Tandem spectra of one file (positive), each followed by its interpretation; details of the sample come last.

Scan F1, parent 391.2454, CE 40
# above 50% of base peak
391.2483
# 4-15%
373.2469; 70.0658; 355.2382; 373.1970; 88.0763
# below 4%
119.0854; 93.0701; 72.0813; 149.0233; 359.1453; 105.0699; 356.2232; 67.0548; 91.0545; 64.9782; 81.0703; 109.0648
Fragments with one fitting formula: 119.0854 C9H11+, 105.0699 C8H9+, 93.0701 C7H9+, 91.0545 C7H7+, 88.0763 C4H10NO+, 81.0703 C6H9+, 72.0813 C4H10N+, 70.0658 C4H8N+, 67.0548 C5H7+. Often a marker: 91.0545 (benzyl or tropylium), 70.0658 (proline immonium); isomers are possible. The spectrum may be mixed. Elutes at 6.1 min.

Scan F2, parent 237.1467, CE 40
# above 50% of base peak
237.1473 [precursor]
# 4-15%
135.0806 [C9H11O+]; 131.0856 [C10H11+]; 223.0637; 159.1171 [C12H15+ loss of H7NaO3]; 81.0704 [C6H9+]; 93.0703 [C7H9+]; 95.0860 [C7H11+]; 181.0856; 219.1374; 109.0651 [C7H9O+]; 73.0475; 107.0858 [C8H11+]; 91.0539 [C7H7+]
# below 4%
69.0706 [C5H9+]; 121.1011 [C9H13+]; 67.0549 [C5H7+]; 105.0701 [C8H9+]
C12H22NaO3+; most likely C12H22O3 as [M+Na]+. No structure assigned. A better scan would help confirm this. Estimated probability 0.75. The spectrum may be mixed. Elutes at 6.1 min.

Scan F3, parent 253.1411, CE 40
# above 50% of base peak
253.1409 [precursor]
# 4-15%
221.1151 [C11H18NaO3+ loss of CH4O]; 95.0861 [C7H11+]; 217.1225; 222.1470; 239.0918; 81.0702 [C6H9+]; 67.0550 [C5H7+]; 239.1280; 107.0858 [C8H11+]; 93.0702 [C7H9+]; 119.0858 [C9H11+]; 57.0706 [C4H9+]; 235.1316 [C12H20NaO3+ loss of H2O]; 217.1591; 55.0550 [C4H7+]; 105.0702 [C8H9+]; 69.0704 [C5H9+]
C12H22NaO4+; most likely C12H22O4 as [M+Na]+. No structure assigned. A better scan would help confirm this. Estimated probability 0.80. Elutes at 6.1 min.

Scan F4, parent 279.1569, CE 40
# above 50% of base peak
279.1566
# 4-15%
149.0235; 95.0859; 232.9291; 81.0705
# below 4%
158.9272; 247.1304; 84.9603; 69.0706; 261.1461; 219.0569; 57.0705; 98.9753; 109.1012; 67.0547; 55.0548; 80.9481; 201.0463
Ion formula probably C14H24NaO4+. Elutes at 6.1 min.

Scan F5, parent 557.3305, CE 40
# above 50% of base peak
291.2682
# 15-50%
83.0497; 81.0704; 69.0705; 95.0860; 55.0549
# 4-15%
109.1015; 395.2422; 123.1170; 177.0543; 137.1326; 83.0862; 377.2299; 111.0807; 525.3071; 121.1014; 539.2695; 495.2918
Formula candidates: C29H49O10+ (score 0.31, explains 85%). Fragments with one fitting formula: 137.1326 C10H17+, 123.1170 C9H15+, 121.1014 C9H13+, 111.0807 C7H11O+, 109.1015 C8H13+, 95.0860 C7H11+, 83.0862 C6H11+, 83.0497 C5H7O+, 81.0704 C6H9+, 69.0705 C5H9+, 55.0549 C4H7+. The spectrum may be mixed. Elutes at 6.1 min.

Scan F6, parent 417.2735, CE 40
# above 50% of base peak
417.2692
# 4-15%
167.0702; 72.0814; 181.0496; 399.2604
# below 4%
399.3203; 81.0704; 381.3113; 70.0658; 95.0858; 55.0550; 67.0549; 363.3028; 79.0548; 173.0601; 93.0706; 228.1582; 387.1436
Fragments with one fitting formula: 95.0858 C7H11+, 93.0706 C7H9+, 81.0704 C6H9+, 79.0548 C6H7+, 72.0814 C4H10N+, 70.0658 C4H8N+, 67.0549 C5H7+, 55.0550 C4H7+. Often a marker: 70.0658 (proline immonium); isomers are possible. The spectrum may be mixed. Elutes at 6.1 min.

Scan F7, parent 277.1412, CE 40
# above 50% of base peak
277.1415 [precursor]
# 4-15%
95.0863 [C7H11+]; 81.0705 [C6H9+]; 93.0702 [C7H9+]; 107.0858 [C8H11+]
# below 4%
109.1015 [C8H13+]; 84.9601; 121.1012 [C9H13+]; 69.0704 [C5H9+]; 105.0700 [C8H9+]; 135.1170 [C10H15+]; 56.9655; 114.0917; 79.0548 [C6H7+]; 119.0858 [C9H11+]; 245.1147 [C13H18NaO3+ loss of CH4O]; 233.1160 [C12H18NaO3+ loss of C2H4O]; 67.0548 [C5H7+]
C14H22NaO4+; most likely C14H22O4 as [M+Na]+. No structure assigned. Estimated probability 0.84. The spectrum may be mixed. Elutes at 6.1 min.

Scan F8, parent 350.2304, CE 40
# above 50% of base peak
176.0919 [C7H14NO4+]; 332.2441
# 15-50%
158.0814 [C7H12NO3+]
# 4-15%
314.2339 [C17H32NO4+ loss of CHNa]; 204.1231 [C9H18NO4+]; 333.2050 [C18H30NaO4+ loss of NH3]; 81.0341 [C5H5O+]; 202.1073 [C9H16NO4+]; 57.0707 [C4H9+]; 70.0658 [C4H8N+]; 333.2480; 58.0659 [C3H8N+]; 71.0862 [C5H11+]; 74.0607 [C3H8NO+]
# below 4%
72.0814; 140.0708; 177.0956; 69.0341
Ion formula probably C18H33NNaO4+. This ion alone may not settle the call. Estimated probability 0.68. The spectrum may be mixed. Elutes at 6.1 min.

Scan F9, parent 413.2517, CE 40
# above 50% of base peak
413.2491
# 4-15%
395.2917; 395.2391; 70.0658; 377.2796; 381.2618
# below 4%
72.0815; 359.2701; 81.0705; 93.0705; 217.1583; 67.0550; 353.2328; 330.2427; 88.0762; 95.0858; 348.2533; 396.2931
Losses from the precursor: C2H4O2 to 353.2328. Fragments with one fitting formula: 95.0858 C7H11+, 93.0705 C7H9+, 88.0762 C4H10NO+, 81.0705 C6H9+, 72.0815 C4H10N+, 70.0658 C4H8N+, 67.0550 C5H7+. Often a marker: 70.0658 (proline immonium); isomers are possible. Elutes at 6.1 min.

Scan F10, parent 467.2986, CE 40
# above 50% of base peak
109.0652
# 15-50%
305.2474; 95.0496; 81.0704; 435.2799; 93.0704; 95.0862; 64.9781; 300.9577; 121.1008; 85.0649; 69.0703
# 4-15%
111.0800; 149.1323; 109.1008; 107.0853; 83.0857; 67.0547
Formula candidates: C26H43O7+ (score 0.14, explains 77%). Losses from the precursor: C6H10O5 to 305.2474. Fragments with one fitting formula: 149.1323 C11H17+, 121.1008 C9H13+, 109.1008 C8H13+, 109.0652 C7H9O+, 107.0853 C8H11+, 95.0862 C7H11+, 95.0496 C6H7O+, 93.0704 C7H9+, 85.0649 C5H9O+, 83.0857 C6H11+, 81.0704 C6H9+, 69.0703 C5H9+, 67.0547 C5H7+. Elutes at 6.1 min.

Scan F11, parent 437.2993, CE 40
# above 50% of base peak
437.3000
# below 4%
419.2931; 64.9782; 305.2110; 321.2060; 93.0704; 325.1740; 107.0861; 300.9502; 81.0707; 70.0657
Fragments with one fitting formula: 107.0861 C8H11+, 93.0704 C7H9+, 81.0707 C6H9+, 70.0657 C4H8N+. Often a marker: 70.0657 (proline immonium); isomers are possible. Elutes at 6.1 min.

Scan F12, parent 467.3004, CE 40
# above 50% of base peak
109.0652 [C7H9O+]
# 15-50%
305.2476 [C20H33O2+]; 81.0704 [C6H9+]; 217.7730; 95.0495 [C6H7O+]; 435.2837; 95.0862 [C7H11+]; 121.1013 [C9H13+]; 64.9780; 85.0653 [C5H9O+]; 93.0703 [C7H9+]; 111.0807 [C7H11O+]; 109.1015 [C8H13+]; 107.0856 [C8H11+]
# 4-15%
333.2043; 69.0706 [C5H9+]; 119.0857 [C9H11+]; 67.0550 [C5H7+]
Ion formula probably C26H43O7+. This ion alone may not settle the call. Estimated probability 0.75. Elutes at 6.1 min.

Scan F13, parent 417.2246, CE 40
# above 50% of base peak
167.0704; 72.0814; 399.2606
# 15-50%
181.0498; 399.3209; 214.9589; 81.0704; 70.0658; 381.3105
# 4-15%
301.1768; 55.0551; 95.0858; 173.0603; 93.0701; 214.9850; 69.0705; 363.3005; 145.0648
Fragments with one fitting formula: 95.0858 C7H11+, 93.0701 C7H9+, 81.0704 C6H9+, 72.0814 C4H10N+, 70.0658 C4H8N+, 69.0705 C5H9+, 55.0551 C4H7+. Often a marker: 70.0658 (proline immonium); isomers are possible. The spectrum may be mixed. Elutes at 6.1 min.

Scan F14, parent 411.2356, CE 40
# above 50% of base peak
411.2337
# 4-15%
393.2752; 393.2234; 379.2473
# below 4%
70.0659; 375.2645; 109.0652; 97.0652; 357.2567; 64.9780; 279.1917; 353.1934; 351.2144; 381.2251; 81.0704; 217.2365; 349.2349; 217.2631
Losses from the precursor: CH2O to 381.2251, C2H4O2 to 351.2144. Fragments with one fitting formula: 109.0652 C7H9O+, 97.0652 C6H9O+, 81.0704 C6H9+, 70.0659 C4H8N+. Often a marker: 70.0659 (proline immonium); isomers are possible. Elutes at 6.1 min.

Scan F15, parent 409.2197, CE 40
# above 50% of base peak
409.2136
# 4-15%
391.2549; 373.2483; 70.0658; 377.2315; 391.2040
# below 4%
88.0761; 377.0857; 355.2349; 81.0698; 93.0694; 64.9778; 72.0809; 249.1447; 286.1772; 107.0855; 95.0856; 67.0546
Fragments with one fitting formula: 107.0855 C8H11+, 95.0856 C7H11+, 93.0694 C7H9+, 88.0761 C4H10NO+, 81.0698 C6H9+, 72.0809 C4H10N+, 70.0658 C4H8N+, 67.0546 C5H7+. Often a marker: 70.0658 (proline immonium); isomers are possible. The spectrum may be mixed. Elutes at 6.1 min.

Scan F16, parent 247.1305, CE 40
# above 50% of base peak
247.1312 [precursor]
# 4-15%
232.9281; 84.9602; 100.0760; 107.0859 [C8H11+]; 158.9278
# below 4%
93.0704 [C7H9+]; 95.0860 [C7H11+]; 81.0704 [C6H9+]; 105.0700 [C8H9+]; 121.1011 [C9H13+]; 131.0856 [C10H11+]; 135.1168 [C10H15+]; 145.1012 [C11H13+]; 119.0855 [C9H11+]; 109.1015 [C8H13+]; 91.0546 [C7H7+]; 67.0548 [C5H7+]
C13H20NaO3+; most likely C13H20O3 as [M+Na]+. No structure assigned. Estimated probability 0.73. Elutes at 6.1 min.
Chance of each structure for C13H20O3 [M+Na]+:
Methyl jasmonate, CCC=CCC1C(=O)CCC1CC(=O)OC, p=8%
2-[(1R,2R)-2-[(Z)-hex-2-enyl]-3-oxocyclopentyl]acetic acid, CCCC=CCC1C(=O)CCC1CC(=O)O, p=3%
other, p=89%

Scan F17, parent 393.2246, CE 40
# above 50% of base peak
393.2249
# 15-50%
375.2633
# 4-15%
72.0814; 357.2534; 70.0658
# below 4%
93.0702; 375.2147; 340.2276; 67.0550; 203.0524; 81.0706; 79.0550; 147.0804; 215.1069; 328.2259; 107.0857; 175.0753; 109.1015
Fragments with one fitting formula: 109.1015 C8H13+, 107.0857 C8H11+, 93.0702 C7H9+, 81.0706 C6H9+, 79.0550 C6H7+, 72.0814 C4H10N+, 70.0658 C4H8N+, 67.0550 C5H7+. Often a marker: 70.0658 (proline immonium); isomers are possible. The spectrum may be mixed. Elutes at 6.1 min.

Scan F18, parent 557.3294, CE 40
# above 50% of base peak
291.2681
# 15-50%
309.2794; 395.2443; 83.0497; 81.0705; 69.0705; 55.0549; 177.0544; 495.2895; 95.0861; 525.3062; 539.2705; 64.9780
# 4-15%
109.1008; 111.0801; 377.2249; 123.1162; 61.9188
Fragments with one fitting formula: 109.1008 C8H13+, 95.0861 C7H11+, 83.0497 C5H7O+, 81.0705 C6H9+, 69.0705 C5H9+, 55.0549 C4H7+. The spectrum may be mixed. Elutes at 6.1 min.

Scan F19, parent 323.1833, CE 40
# above 50% of base peak
323.1835 [precursor]
# 15-50%
111.0808 [C7H11O+]; 163.1117 [C11H15O+]; 109.0651 [C7H9O+]
# 4-15%
291.1569 [C15H24NaO4+ loss of CH4O]; 81.0704 [C6H9+]; 215.0970; 95.0860 [C7H11+]; 305.2470; 109.1013 [C8H13+]; 69.0706 [C5H9+]; 249.1938; 121.1015 [C9H13+]; 93.0705 [C7H9+]; 95.0497 [C6H7O+]; 55.0550 [C4H7+]; 67.0550 [C5H7+]; 107.0859 [C8H11+]
Ion formula probably C16H28NaO5+. This ion alone may not settle the call. Estimated probability 0.70. The spectrum may be mixed. Elutes at 6.1 min.

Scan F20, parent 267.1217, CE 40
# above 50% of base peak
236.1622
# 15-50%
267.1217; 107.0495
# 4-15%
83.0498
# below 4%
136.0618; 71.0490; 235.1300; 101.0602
The ion is C14H19O5+. A better scan would help confirm this. The spectrum may be mixed. Elutes at 6.1 min.

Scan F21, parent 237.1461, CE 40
# above 50% of base peak
237.1469 [precursor]
# 15-50%
223.0634
# 4-15%
131.0856 [C10H11+]; 81.0705 [C6H9+]; 95.0859 [C7H11+]; 73.0474; 107.0858 [C8H11+]; 219.0995; 219.1392; 135.0806 [C9H11O+]; 109.0652 [C7H9O+]; 69.0706 [C5H9+]; 93.0704 [C7H9+]; 58.0659; 109.1015 [C8H13+]; 121.1013 [C9H13+]; 181.0863; 159.1175 [C12H15+ loss of H7NaO3]
C12H22NaO3+; most likely C12H22O3 as [M+Na]+. No structure assigned. Estimated probability 0.80. The spectrum may be mixed. Elutes at 6.1 min.

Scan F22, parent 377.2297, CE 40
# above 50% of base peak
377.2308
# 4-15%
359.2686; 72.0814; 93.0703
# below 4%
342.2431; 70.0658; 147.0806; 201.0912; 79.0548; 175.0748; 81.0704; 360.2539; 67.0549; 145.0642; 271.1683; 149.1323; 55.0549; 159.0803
Fragments with one fitting formula: 149.1323 C11H17+, 93.0703 C7H9+, 81.0704 C6H9+, 79.0548 C6H7+, 72.0814 C4H10N+, 70.0658 C4H8N+, 67.0549 C5H7+, 55.0549 C4H7+. Often a marker: 70.0658 (proline immonium); isomers are possible. Elutes at 6.1 min.

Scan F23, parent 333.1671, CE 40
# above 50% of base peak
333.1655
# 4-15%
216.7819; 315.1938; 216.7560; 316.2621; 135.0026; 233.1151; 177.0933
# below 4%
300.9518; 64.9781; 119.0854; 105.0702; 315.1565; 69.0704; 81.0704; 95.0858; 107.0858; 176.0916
Ion formula probably C17H26NaO5+. A better scan would help confirm this. The spectrum may be mixed. Elutes at 6.1 min.

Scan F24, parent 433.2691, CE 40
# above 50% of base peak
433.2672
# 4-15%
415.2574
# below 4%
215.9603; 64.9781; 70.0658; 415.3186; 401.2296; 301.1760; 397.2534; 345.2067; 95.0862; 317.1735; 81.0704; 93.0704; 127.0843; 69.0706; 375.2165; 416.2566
Fragments with one fitting formula: 95.0862 C7H11+, 93.0704 C7H9+, 81.0704 C6H9+, 70.0658 C4H8N+, 69.0706 C5H9+. Often a marker: 70.0658 (proline immonium); isomers are possible. Elutes at 6.1 min.

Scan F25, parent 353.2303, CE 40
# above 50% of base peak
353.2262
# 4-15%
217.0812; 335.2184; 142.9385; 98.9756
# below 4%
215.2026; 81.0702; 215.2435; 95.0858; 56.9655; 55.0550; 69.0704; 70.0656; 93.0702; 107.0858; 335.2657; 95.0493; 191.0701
Fragments with one fitting formula: 107.0858 C8H11+, 95.0858 C7H11+, 95.0493 C6H7O+, 93.0702 C7H9+, 81.0702 C6H9+, 70.0656 C4H8N+, 69.0704 C5H9+, 55.0550 C4H7+. Often a marker: 70.0656 (proline immonium); isomers are possible. The spectrum may be mixed. Elutes at 6.1 min.

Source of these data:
Organism: Triticum aestivum
Mass spectrometer: Thermo Q Exactive HF-X Orbitrap
Run details: strain: Zhoumai 22; material: grain; method: positive polarity, C18; extract: 80% methanol; cultivar: ZM22; sample source: wheat grains
Title: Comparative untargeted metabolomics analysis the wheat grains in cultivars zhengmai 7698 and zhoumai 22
